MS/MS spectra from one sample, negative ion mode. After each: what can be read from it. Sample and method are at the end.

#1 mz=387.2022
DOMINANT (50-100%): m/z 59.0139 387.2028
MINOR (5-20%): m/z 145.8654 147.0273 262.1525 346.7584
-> Ion formula probably C19H31O8-. The spectrum may be mixed. It comes off at 3.8 min. Collision energy 30.
Fragment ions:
m/z 59.0139 C2H3O2-
m/z 387.2028 C19H31O8- (precursor)

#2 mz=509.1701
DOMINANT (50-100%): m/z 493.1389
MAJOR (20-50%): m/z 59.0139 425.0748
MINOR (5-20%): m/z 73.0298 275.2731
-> No confident match or formula. The spectrum may be mixed. It comes off at 3.8 min. Collision energy 30.

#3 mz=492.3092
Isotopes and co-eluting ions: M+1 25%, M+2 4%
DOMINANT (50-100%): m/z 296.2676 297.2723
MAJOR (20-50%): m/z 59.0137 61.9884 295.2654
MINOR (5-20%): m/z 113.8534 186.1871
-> Ion formula probably C24H47NO7P-. It comes off at 3.8 min. Collision energy 30.
Fragment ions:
m/z 59.0137 C2H3O2-
m/z 186.1871 C11H24NO-

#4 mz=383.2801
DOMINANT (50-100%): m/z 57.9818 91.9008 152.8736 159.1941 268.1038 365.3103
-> Ion formula probably C22H39O5-. This scan alone may not settle the call. The spectrum may be mixed. It comes off at 3.8 min. Collision energy 30.

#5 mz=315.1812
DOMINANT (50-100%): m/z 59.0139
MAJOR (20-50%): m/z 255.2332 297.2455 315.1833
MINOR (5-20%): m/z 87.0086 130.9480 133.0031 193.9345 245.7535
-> Ion formula probably C16H27O6-. This scan alone may not settle the call. The spectrum may be mixed. It comes off at 3.8 min. Collision energy 30.
Fragment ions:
m/z 59.0139 C2H3O2-
m/z 87.0086 C3H3O3-
m/z 315.1833 C16H27O6- (precursor)

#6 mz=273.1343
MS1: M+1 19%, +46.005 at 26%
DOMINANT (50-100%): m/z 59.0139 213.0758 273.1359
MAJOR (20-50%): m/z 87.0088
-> Ion formula C13H21O6-; adduct and structure open. It comes off at 3.8 min. Collision energy 30.
Fragment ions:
m/z 59.0139 C2H3O2-
m/z 87.0088 C3H3O3-
m/z 273.1359 C13H21O6- (precursor)

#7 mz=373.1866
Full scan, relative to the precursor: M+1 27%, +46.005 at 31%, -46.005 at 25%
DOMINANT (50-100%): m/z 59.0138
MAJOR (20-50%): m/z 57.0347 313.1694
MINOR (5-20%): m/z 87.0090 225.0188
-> Ion formula probably C18H29O8-. It comes off at 3.8 min. Collision energy 30.
Fragment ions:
m/z 57.0347 C3H5O-
m/z 59.0138 C2H3O2-
m/z 87.0090 C3H3O3-

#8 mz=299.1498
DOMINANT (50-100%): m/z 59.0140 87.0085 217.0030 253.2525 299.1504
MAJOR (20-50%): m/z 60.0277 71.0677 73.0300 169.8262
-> Ion formula C15H23O6-; adduct and structure open. Another ion of the same compound would help confirm this. The spectrum may be mixed. It comes off at 3.8 min. Collision energy 30.

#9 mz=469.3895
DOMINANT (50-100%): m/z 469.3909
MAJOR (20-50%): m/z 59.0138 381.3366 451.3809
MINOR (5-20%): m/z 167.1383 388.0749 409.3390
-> Ion formula probably C28H53O5-. The spectrum may be mixed. It comes off at 3.8 min. Collision energy 30.

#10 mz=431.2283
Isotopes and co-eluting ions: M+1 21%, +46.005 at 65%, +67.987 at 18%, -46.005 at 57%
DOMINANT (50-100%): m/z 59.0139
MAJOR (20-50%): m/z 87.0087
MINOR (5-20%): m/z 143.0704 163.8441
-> Ion formula probably C21H35O9-. It comes off at 3.8 min. Collision energy 30.
Fragment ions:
m/z 59.0139 C2H3O2-
m/z 87.0087 C3H3O3-

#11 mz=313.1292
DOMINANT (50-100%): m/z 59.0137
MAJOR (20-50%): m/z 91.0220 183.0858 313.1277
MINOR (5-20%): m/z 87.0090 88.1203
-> Ion formula probably C15H21O7-. This scan alone may not settle the call. The spectrum may be mixed. It comes off at 3.8 min. Collision energy 30.
Fragment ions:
m/z 59.0137 C2H3O2-
m/z 87.0090 C3H3O3-
m/z 313.1277 C15H21O7- (precursor)

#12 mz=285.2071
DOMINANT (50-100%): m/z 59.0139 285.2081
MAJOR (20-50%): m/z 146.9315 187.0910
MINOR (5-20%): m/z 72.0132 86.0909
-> Ion formula C16H29O4-; adduct and structure open. The spectrum may be mixed. It comes off at 3.8 min. Collision energy 30.

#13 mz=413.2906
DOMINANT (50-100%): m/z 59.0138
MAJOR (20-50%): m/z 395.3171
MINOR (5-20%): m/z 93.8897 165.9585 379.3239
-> Ion formula C23H41O6-; adduct and structure open. This scan alone may not settle the call. The spectrum may be mixed. It comes off at 3.8 min. Collision energy 30.
Fragment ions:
m/z 59.0138 C2H3O2-

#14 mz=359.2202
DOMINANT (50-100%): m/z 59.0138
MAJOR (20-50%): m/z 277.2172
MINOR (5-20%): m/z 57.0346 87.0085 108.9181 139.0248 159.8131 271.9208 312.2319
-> Ion formula probably C20H32NaO4-. Another ion of the same compound would help confirm this. The spectrum may be mixed. It comes off at 3.8 min. Collision energy 30.
Fragment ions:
m/z 57.0346 C3H5O-
m/z 59.0138 C2H3O2-
m/z 87.0085 C3H3O3-
m/z 277.2172 C18H29O2- loss of C2H3NaO2

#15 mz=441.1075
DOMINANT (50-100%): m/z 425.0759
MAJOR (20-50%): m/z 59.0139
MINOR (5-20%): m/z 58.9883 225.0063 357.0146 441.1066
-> Ion formula probably C20H18ClN6O4-. This scan alone may not settle the call. The spectrum may be mixed. It comes off at 3.8 min. Collision energy 30.
Possible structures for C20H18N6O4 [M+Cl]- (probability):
CC(=O)OCCN(CCC#N)c1ccc(N=Nc2ccc([N+](=O)[O-])cc2C#N)cc1, p=0.29
none of these, p=0.71
Fragment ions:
m/z 59.0139 C2H3O2-
m/z 225.0063 C9H6ClN2O3-
m/z 425.0759 C19H14ClN6O4- loss of CH4
m/z 441.1066 C20H18ClN6O4- (precursor)

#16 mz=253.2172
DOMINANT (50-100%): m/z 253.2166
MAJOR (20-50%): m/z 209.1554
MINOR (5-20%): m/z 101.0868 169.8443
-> Likely formula C16H30O2 ([M-H]-, ion C16H29O2-). The spectrum may be mixed. It comes off at 3.8 min. Collision energy 30.
Fragment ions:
m/z 209.1554 C13H21O2- loss of C3H8
m/z 253.2166 C16H29O2- (precursor)

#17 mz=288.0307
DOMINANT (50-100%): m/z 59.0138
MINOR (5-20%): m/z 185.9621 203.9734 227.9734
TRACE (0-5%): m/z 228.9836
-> Candidate ion formulas, none certain: C11H12Cl2N3O2- 0.36. The spectrum may be mixed. It comes off at 3.8 min. Collision energy 30.

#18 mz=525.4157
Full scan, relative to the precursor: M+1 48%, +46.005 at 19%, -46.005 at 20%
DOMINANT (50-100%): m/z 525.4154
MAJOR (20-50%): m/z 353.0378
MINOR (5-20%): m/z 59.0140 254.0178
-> Ion formula probably C31H57O6-. This scan alone may not settle the call. It comes off at 3.9 min. Collision energy 30.

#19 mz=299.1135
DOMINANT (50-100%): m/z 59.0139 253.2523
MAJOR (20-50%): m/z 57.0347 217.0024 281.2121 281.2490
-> Ion formula probably C14H19O7-. This scan alone may not settle the call. The spectrum may be mixed. It comes off at 3.9 min. Collision energy 30.

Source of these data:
Organism or sample type: Caenorhabditis elegans
MS platform: Thermo Orbitrap ID-X Tribrid
Preparation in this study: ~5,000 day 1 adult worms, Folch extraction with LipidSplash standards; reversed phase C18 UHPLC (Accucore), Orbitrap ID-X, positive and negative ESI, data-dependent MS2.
Sample: medium: NGM plates with OP50, 51 mM NaCl; material: whole worms (day 1 adults); genotype: osm-8(dr170) ptr-23(dr180) double mutant; method: negative mode lipidomics, C18; time: day 1 adult
Study: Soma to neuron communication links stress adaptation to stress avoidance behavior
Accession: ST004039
